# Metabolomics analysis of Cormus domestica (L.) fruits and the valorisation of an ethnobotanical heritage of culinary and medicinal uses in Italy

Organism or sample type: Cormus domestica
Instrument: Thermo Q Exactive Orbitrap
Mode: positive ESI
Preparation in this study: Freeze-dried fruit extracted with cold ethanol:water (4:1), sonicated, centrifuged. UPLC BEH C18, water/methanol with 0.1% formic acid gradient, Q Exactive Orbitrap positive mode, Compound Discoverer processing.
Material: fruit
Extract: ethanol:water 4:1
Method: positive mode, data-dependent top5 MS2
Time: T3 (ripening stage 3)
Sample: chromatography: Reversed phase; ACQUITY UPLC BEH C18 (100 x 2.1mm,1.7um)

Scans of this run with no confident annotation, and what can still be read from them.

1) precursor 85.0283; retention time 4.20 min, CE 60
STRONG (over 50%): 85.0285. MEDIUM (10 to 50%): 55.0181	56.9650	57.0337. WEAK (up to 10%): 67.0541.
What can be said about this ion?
Mass differences fit CO to 57.0337, CH2O to 55.0181. Fragment formulas: 57.0337 C3H5O+, 55.0181 C3H3O+. Ion formula C4H5O2+; adduct and structure open.

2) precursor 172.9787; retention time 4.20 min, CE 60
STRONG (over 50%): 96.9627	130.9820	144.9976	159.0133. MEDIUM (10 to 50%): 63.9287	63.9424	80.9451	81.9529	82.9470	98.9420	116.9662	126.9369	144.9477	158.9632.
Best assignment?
Likely inorganic or metal-containing ion. The spectrum may be mixed.

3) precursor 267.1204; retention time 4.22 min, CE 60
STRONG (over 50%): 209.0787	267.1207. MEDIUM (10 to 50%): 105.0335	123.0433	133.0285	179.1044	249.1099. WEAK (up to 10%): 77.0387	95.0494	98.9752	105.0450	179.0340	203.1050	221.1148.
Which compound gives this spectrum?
Mass differences fit H2O to 249.1099. Ion C12H20NaO5+, likely [M+Na]+ of C12H20O5; structure open. A better scan would help confirm this.

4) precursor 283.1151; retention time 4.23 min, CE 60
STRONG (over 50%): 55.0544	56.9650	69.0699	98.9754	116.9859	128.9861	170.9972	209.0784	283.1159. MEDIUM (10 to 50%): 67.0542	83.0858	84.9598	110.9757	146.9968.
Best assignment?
Peaks explained: 209.0784 C9H14NaO4+, 69.0699 C5H9+, 55.0544 C4H7+. Ion C12H20NaO6+, likely [M+Na]+ of C12H20O6; structure open.

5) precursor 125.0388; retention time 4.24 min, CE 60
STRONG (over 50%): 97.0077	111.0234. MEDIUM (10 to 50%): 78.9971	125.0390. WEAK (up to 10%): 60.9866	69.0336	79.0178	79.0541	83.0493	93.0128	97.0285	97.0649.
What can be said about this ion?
Likely aluminium adduct ion: AlC2H10O4+.

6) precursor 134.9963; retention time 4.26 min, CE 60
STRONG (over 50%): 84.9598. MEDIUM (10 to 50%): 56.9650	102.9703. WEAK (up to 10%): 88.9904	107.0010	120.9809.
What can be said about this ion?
Likely calcium adduct ion: CaC2H7O4+.

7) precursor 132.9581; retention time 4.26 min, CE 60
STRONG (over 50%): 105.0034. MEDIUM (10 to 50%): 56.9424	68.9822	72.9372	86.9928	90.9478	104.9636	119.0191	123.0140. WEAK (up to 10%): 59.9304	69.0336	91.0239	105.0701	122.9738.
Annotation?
No confident match or formula. The spectrum may be mixed.

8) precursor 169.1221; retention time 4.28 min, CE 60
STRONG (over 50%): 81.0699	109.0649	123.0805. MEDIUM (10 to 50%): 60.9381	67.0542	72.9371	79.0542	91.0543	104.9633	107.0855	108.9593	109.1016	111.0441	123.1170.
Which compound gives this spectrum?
Mass differences fit C2H6O to 123.0805. Small ions: 123.0805 C8H11O+, 111.0441 C6H7O2+, 109.0649 C7H9O+, 81.0699 C6H9+, 79.0542 C6H7+. The spectrum may be mixed.

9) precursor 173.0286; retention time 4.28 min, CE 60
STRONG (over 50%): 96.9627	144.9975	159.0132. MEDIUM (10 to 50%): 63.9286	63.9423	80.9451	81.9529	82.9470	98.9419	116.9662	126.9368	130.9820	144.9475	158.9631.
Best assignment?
Likely inorganic or metal-containing ion. The spectrum may be mixed.

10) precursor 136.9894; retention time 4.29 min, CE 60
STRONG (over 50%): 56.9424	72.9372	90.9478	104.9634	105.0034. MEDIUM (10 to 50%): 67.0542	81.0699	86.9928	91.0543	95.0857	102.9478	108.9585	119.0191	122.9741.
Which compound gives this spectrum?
Likely inorganic or metal-containing ion.

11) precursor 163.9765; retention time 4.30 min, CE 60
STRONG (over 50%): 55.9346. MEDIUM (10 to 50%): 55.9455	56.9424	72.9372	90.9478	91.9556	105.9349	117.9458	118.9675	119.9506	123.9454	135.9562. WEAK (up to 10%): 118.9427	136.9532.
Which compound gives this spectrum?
Likely inorganic or metal-containing ion.

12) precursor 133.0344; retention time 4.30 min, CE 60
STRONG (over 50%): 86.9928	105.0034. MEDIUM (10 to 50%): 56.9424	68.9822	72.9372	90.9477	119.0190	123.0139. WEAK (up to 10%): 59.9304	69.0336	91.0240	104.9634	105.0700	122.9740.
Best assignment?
Likely magnesium adduct ion: MgC3H9O4+.

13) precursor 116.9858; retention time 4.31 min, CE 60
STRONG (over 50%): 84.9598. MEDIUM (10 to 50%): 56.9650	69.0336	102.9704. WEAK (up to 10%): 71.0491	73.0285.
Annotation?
Likely inorganic or metal-containing ion.

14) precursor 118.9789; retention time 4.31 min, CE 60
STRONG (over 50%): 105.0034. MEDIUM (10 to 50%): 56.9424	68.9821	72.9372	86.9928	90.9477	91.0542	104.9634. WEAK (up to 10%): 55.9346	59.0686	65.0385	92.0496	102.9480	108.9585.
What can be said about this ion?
Likely iron adduct ion: FeC2H7O2+.

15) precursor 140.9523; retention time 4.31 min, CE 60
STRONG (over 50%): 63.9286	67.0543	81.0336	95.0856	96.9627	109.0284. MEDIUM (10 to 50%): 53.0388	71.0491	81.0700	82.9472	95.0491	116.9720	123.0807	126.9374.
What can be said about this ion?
Mass differences fit CO2 to 96.9627.

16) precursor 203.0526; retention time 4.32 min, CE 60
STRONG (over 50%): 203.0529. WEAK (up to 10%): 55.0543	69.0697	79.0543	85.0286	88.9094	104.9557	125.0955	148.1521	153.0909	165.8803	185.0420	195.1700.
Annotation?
Mass differences fit H2O to 185.0420. Ion formula probably C6H12NaO6+. A better scan would help confirm this.

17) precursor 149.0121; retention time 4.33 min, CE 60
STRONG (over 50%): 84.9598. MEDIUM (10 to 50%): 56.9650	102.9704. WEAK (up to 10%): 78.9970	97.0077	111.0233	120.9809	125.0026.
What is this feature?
Likely calcium adduct ion: CaC3H9O4+.

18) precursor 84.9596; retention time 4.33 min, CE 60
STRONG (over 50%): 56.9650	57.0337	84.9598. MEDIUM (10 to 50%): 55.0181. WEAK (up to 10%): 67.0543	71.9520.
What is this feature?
Mass differences fit CO to 56.9650. The spectrum may be mixed.

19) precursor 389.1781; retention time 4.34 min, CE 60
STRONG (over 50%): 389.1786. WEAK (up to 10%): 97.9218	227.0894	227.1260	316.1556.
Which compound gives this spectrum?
Mass differences fit C6H10O5 to 227.1260. Assigned ions: 227.1260 C10H20NaO4+, 227.0894 C9H16NaO5+. Ion formula probably C16H30NaO9+.

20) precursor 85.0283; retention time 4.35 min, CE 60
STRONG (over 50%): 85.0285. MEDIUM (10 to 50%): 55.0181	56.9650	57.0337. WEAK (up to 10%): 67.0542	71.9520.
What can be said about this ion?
Mass differences fit CO to 57.0337, CH2O to 55.0181. Fragments: 57.0337 C3H5O+, 55.0181 C3H3O+. Ion C4H5O2+, likely [M+H]+ of C4H4O2; structure open.

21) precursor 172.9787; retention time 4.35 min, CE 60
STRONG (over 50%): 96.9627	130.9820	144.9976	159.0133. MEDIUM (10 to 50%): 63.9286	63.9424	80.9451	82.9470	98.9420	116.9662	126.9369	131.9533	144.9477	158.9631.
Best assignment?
Likely inorganic or metal-containing ion. The spectrum may be mixed.

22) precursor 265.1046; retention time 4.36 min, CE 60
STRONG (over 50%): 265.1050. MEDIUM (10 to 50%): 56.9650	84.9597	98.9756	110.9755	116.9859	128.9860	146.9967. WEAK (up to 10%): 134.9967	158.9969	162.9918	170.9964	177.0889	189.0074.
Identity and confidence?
Ion formula probably C12H18NaO5+. This ion alone may not settle the call. Some main peaks are unassigned, so the spectrum may be mixed.

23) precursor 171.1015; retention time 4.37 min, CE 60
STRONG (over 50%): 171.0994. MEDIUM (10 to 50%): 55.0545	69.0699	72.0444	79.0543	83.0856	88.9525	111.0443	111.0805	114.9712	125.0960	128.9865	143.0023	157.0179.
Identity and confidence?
Mass differences fit CH2O2 to 125.0960, C2H4O2 to 111.0805. Small ions: 125.0960 C8H13O+, 111.0805 C7H11O+, 111.0443 C6H7O2+, 79.0543 C6H7+, 69.0699 C5H9+.

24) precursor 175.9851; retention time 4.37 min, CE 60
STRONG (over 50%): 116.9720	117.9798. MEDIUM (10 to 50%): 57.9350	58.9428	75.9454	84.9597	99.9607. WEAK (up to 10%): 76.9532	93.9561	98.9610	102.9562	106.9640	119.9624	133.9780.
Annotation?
Likely inorganic or metal-containing ion.

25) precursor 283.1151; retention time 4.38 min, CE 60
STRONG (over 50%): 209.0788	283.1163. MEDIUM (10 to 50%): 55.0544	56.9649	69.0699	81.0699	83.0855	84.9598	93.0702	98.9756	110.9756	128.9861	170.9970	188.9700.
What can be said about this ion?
Assigned ions: 209.0788 C9H14NaO4+, 83.0855 C6H11+, 69.0699 C5H9+, 55.0544 C4H7+. Ion C12H20NaO6+, likely [M+Na]+ of C12H20O6; structure open.

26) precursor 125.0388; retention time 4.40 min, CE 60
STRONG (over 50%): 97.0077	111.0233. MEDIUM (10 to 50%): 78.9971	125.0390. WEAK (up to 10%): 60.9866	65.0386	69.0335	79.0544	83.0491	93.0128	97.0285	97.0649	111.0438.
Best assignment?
Likely aluminium adduct ion: AlC2H10O4+.

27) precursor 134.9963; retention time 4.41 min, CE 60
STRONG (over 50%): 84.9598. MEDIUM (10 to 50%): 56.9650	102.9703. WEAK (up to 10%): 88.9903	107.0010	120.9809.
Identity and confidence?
Likely calcium adduct ion: CaC2H7O4+.

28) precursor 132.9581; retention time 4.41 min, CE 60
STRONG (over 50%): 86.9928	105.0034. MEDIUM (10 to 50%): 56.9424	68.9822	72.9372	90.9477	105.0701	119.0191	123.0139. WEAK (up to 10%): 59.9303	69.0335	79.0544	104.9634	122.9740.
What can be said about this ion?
Unassigned. The spectrum may be mixed.

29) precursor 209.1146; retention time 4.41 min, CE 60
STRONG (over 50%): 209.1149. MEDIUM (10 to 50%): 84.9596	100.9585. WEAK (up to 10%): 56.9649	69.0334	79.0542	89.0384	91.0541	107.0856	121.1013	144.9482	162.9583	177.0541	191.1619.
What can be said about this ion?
Small ions: 69.0334 C4H5O+.
